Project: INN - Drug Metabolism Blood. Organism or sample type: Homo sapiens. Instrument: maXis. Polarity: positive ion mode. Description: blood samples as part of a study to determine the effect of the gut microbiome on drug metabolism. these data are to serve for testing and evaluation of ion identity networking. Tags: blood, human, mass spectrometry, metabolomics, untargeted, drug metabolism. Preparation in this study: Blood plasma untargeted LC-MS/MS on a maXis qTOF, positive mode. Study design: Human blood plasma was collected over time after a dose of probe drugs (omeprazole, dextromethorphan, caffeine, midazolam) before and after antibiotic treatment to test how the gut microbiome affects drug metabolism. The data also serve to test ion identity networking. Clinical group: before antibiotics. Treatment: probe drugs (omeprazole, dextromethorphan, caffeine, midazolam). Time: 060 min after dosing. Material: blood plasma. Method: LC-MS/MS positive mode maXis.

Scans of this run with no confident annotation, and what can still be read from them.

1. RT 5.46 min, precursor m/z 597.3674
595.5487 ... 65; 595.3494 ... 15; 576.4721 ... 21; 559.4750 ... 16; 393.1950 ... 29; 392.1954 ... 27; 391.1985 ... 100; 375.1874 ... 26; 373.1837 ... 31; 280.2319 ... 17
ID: Unassigned.

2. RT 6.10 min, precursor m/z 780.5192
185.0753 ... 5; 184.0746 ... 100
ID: Best ion formula, uncertain: C43H75NO9P+.

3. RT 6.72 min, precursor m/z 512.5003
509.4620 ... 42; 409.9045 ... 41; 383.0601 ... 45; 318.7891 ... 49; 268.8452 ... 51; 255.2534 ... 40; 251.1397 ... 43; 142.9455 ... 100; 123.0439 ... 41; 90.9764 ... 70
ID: Best ion formula, uncertain: C32H66NO3+. A better scan would help confirm this.

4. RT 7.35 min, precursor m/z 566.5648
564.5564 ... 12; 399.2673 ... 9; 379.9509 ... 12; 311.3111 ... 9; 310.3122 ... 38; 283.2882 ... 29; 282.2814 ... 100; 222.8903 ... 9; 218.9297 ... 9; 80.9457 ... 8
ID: Best ion formula, uncertain: C36H73N2O2+. The selected precursor is its M+1 isotope peak.

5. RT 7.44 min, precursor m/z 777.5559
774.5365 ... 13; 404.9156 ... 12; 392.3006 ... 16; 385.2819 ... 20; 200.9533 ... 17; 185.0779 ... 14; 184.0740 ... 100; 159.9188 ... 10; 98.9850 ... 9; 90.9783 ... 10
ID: Best ion formula, uncertain: C45H79NO7P+.

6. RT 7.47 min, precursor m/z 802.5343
802.5364 ... 10 <precursor>; 799.5473 ... 9; 621.4877 ... 5; 620.4721 ... 7; 226.9523 ... 8; 185.0820 ... 6 <C9H13O4+>; 184.0745 ... 100; 158.9666 ... 5; 125.0007 ... 5 <C2H6O4P+>; 97.0652 ... 5 <C6H9O+>
ID: Likely formula C46H76NO8P ([M+H]+, ion C46H77NO8P+).
